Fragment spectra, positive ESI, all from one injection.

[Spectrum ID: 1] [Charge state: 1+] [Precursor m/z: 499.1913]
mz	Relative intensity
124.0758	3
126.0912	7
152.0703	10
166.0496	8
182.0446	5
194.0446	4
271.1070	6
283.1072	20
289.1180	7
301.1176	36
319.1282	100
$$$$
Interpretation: Ion C22H31N2O11+, likely [M+H]+ of C22H30N2O11; structure open. Observed at 3.4 min.
Fragment ions: 126.0912: C7H12NO+; 152.0703: C8H10NO2+; 166.0496: C8H8NO3+; 182.0446: C8H8NO4+; 194.0446: C9H8NO4+; 271.1070: C15H15N2O3+; 289.1180: C15H17N2O4+; 301.1176: C16H17N2O4+; 319.1282: C16H19N2O5+

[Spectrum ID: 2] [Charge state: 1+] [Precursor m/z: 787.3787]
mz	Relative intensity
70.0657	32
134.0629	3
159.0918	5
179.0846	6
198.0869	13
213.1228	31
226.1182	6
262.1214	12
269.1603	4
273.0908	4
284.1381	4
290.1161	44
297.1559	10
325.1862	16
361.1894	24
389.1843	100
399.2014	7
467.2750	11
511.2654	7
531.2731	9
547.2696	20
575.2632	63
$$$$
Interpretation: Tentative composition C37H55N8O9S+. Observed at 4.4 min.
Fragment ions: 70.0657: C4H8N+; 159.0918: C10H11N2+; 179.0846: C6H15N2O2S+; 198.0869: C8H12N3O3+; 213.1228: C10H17N2O3+; 226.1182: C10H16N3O3+; 262.1214: C10H20N3O3S+; 284.1381: C8H22N5O4S+

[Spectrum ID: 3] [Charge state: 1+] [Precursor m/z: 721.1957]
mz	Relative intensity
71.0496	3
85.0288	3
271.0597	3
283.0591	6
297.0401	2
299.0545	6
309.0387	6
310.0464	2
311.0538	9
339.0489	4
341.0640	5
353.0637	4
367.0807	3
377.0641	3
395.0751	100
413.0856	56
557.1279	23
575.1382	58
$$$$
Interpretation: Tentative composition C33H37O18+. Observed at 4.5 min.
Fragment ions: 283.0591: C16H11O5+; 299.0545: C16H11O6+; 309.0387: C17H9O6+; 311.0538: C17H11O6+; 395.0751: C21H15O8+; 413.0856: C21H17O9+; 557.1279: C27H25O13+; 575.1382: C27H27O14+

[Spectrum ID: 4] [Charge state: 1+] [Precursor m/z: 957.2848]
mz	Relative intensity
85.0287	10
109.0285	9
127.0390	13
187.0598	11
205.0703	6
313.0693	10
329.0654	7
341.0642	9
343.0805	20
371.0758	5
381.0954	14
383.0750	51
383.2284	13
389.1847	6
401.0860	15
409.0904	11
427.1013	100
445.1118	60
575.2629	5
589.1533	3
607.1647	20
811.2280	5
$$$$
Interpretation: Fragments with one fitting formula: 127.0390 C6H7O3+, 109.0285 C6H5O2+, 85.0287 C4H5O2+. No formula scored well. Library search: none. Observed at 4.6 min.

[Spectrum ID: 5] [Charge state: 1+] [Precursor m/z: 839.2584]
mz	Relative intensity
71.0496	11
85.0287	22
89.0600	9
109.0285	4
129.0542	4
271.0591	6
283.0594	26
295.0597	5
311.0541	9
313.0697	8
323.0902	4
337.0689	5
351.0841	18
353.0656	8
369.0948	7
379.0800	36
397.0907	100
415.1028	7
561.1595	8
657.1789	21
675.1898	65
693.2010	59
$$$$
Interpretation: Losses from the precursor: C6H10O4 to 693.2010. Fragments with one fitting formula: 89.0600 C4H9O2+, 85.0287 C4H5O2+, 71.0496 C4H7O+. No formula scored well. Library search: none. Observed at 4.6 min.

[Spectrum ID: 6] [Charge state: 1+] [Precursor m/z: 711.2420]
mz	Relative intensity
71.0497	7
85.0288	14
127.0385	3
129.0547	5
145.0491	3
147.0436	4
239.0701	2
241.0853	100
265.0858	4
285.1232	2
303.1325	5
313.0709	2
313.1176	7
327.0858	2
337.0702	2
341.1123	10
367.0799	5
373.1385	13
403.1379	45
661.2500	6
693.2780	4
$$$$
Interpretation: Fragments with one fitting formula: 85.0288 C4H5O2+, 71.0497 C4H7O+. No formula scored well. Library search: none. Observed at 4.7 min.

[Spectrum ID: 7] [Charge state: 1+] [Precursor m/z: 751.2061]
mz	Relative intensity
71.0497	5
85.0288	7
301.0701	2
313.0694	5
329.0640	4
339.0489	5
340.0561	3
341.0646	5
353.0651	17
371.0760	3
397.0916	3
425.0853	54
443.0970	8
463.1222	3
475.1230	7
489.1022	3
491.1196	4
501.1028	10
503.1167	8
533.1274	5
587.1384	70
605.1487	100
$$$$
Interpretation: Tentative composition C32H40NaO19+. Observed at 4.7 min.
Fragment ions: 71.0497: C4H7O+; 85.0288: C4H5O2+; 329.0640: C15H14NaO7+; 587.1384: C26H28NaO14+; 605.1487: C26H30NaO15+

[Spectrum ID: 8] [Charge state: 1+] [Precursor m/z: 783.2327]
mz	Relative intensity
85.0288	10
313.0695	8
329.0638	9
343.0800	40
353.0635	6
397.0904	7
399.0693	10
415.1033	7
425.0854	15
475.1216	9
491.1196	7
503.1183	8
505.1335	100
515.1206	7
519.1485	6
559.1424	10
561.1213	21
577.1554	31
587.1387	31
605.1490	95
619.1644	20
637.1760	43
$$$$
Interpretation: Losses from the precursor: C6H10O4 to 637.1760. Fragments with one fitting formula: 85.0288 C4H5O2+. No formula scored well. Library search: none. Observed at 4.8 min.

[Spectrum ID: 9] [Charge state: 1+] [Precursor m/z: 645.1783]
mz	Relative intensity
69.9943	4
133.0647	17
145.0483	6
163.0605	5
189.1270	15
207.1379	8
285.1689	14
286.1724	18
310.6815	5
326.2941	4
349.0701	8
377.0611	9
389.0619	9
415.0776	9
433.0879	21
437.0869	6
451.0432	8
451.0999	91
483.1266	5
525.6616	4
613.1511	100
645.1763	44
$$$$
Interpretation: Tentative composition C29H34NaO15+. Observed at 4.9 min.
Fragment ions: 133.0647: C9H9O+; 145.0483: C4H10NaO4+; 163.0605: C6H11O5+; 189.1270: C13H17O+; 207.1379: C13H19O2+; 286.1724: C22H22+•; 389.0619: C20H14NaO7+; 433.0879: C22H18NaO8+; 437.0869: C21H18NaO9+; 451.0999: C22H20NaO9+; 483.1266: C23H24NaO10+; 613.1511: C28H30NaO14+; 645.1763: precursor

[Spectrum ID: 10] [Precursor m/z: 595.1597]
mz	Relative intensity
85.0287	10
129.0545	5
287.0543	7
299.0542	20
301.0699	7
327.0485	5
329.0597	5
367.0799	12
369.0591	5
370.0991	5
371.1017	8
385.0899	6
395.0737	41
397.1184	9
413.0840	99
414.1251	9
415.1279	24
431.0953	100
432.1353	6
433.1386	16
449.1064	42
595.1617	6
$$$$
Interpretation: Ion C25H32NaO15+, likely [M+Na]+ of C25H32O15; structure open. This scan alone may not settle the call. Observed at 4.9 min.
Fragment ions: 85.0287: C4H5O2+; 129.0545: C6H9O3+; 327.0485: C15H12NaO7+; 367.0799: C18H16NaO7+; 369.0591: C17H14NaO8+; 385.0899: C18H18NaO8+; 397.1184: C11H25O15+; 413.0840: C19H18NaO9+; 431.0953: C19H20NaO10+; 449.1064: C19H22NaO11+; 595.1617: precursor

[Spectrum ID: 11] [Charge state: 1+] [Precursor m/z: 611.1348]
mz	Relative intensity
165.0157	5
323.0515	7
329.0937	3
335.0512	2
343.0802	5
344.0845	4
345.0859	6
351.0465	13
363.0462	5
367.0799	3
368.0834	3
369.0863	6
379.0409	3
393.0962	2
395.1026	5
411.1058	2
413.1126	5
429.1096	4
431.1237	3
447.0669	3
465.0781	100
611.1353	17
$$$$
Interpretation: Losses from the precursor: C6H10O4 to 465.0781. Tentative formulas, best first: C25H27N2O16+ (96% of fragment height). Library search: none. Observed at 5.0 min.

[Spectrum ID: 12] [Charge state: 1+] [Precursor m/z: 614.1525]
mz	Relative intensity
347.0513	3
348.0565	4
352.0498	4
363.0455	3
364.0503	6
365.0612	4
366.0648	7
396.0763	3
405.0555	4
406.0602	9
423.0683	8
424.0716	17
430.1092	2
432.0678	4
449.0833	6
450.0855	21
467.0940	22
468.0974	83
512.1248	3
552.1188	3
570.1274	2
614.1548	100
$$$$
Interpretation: Tentative composition C28H30NaO14+. The selected precursor is its M+1 isotope peak. Observed at 5.1 min.

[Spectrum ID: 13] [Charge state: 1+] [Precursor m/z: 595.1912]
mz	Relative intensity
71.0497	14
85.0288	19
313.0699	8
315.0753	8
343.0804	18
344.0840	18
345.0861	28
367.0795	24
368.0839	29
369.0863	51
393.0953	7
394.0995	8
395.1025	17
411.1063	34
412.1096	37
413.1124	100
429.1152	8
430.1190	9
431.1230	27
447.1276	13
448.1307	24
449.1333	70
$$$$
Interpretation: Losses from the precursor: C6H10O4 to 449.1333. Fragments with one fitting formula: 85.0288 C4H5O2+, 71.0497 C4H7O+. No formula scored well. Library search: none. Observed at 5.2 min.

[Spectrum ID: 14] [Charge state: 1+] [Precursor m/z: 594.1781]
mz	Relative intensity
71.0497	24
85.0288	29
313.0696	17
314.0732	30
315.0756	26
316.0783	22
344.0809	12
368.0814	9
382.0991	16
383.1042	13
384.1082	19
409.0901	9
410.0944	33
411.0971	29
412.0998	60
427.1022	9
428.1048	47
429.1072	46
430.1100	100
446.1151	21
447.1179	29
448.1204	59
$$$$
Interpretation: Losses from the precursor: C6H10O4 to 448.1204. Fragments with one fitting formula: 85.0288 C4H5O2+, 71.0497 C4H7O+. Tentative formulas, best first: C22H32N3O16+ (100% of fragment height). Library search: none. Observed at 5.3 min.

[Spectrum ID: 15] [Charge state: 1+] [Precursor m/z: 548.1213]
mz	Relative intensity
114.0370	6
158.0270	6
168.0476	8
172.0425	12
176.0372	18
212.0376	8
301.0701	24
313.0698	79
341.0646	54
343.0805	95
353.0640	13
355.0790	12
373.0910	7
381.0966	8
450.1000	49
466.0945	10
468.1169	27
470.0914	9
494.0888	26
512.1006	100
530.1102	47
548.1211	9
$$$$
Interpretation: Losses from the precursor: H2O to 530.1102, 2 H2O to 512.1006, 3 H2O to 494.0888. No formula scored well. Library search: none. Observed at 5.4 min.

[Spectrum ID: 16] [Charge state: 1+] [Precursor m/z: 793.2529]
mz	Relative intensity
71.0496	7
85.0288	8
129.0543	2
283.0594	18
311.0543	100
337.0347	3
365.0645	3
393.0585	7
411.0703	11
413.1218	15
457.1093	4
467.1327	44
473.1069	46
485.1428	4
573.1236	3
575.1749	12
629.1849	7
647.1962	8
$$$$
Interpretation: Fragments with one fitting formula: 85.0288 C4H5O2+, 71.0496 C4H7O+. No formula scored well. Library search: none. Observed at 5.4 min.

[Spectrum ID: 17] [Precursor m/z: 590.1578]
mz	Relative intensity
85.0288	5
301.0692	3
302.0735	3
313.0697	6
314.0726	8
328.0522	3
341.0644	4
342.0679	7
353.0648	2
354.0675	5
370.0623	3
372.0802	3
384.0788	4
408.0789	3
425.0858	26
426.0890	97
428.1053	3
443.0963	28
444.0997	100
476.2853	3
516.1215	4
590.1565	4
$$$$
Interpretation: Ion formula C28H29O14+; adduct and structure open. The selected precursor is its M+1 isotope peak. Observed at 5.4 min.

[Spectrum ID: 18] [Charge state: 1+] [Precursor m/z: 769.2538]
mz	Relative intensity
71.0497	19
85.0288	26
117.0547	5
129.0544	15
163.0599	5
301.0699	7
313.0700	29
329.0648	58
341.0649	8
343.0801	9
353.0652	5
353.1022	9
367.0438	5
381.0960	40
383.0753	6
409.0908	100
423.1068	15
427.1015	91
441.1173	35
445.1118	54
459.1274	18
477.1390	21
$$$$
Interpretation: Ion C35H45O19+, likely [M+H]+ of C35H44O19; structure open. Observed at 5.5 min.
Fragment ions: 71.0497: C4H7O+; 85.0288: C4H5O2+; 117.0547: C5H9O3+; 129.0544: C6H9O3+; 163.0599: C6H11O5+; 301.0699: C16H13O6+; 329.0648: C17H13O7+; 341.0649: C18H13O7+; 343.0801: C18H15O7+; 353.0652: C19H13O7+; 353.1022: C20H17O6+; 367.0438: C19H11O8+; 381.0960: C21H17O7+; 383.0753: C20H15O8+; 409.0908: C22H17O8+; 423.1068: C23H19O8+; 427.1015: C22H19O9+; 441.1173: C23H21O9+; 445.1118: C22H21O10+; 459.1274: C23H23O10+; 477.1390: C23H25O11+

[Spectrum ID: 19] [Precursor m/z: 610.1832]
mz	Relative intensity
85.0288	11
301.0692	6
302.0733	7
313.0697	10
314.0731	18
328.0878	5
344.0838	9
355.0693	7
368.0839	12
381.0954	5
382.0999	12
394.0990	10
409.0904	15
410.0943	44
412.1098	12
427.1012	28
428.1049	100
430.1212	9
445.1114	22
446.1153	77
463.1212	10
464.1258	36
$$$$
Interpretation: Tentative composition C28H33O15+. The selected precursor is its M+1 isotope peak. Observed at 5.5 min.

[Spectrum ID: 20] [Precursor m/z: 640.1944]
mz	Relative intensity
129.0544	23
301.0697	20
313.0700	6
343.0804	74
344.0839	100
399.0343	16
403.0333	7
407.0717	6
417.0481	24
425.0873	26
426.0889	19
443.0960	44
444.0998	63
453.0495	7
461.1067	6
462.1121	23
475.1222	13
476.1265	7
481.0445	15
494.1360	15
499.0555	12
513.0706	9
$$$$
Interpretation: Ion C29H35O16+, likely [M+H]+ of C29H34O16; structure open. The selected precursor is its M+1 isotope peak. Observed at 5.6 min.

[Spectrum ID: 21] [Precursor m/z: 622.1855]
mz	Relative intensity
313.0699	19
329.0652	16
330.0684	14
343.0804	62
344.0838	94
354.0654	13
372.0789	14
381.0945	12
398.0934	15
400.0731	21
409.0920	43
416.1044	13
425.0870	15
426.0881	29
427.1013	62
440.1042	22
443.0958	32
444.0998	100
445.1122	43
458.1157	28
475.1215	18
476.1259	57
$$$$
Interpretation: Ion formula C29H33O15+; adduct and structure open. The selected precursor is its M+1 isotope peak. Observed at 5.7 min.

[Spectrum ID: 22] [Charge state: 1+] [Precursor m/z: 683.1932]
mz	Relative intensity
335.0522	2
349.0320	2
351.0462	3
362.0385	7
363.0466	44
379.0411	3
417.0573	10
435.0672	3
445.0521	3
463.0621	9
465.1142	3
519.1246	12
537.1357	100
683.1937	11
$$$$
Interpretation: Losses from the precursor: C6H10O4 to 537.1357. Tentative formulas, best first: C29H35N2O17+ (98% of fragment height). Under C29H35N2O17+: fragments: 537.1357 C23H25N2O13+, 519.1246 C23H23N2O12+, 463.0621 C19H15N2O12+, 417.0573 C18H13N2O10+, 363.0466 C15H11N2O9+. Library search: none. Observed at 5.7 min.

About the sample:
Source: Senna alexandrina
Acquired on: Orbitrap Fusion
Sample: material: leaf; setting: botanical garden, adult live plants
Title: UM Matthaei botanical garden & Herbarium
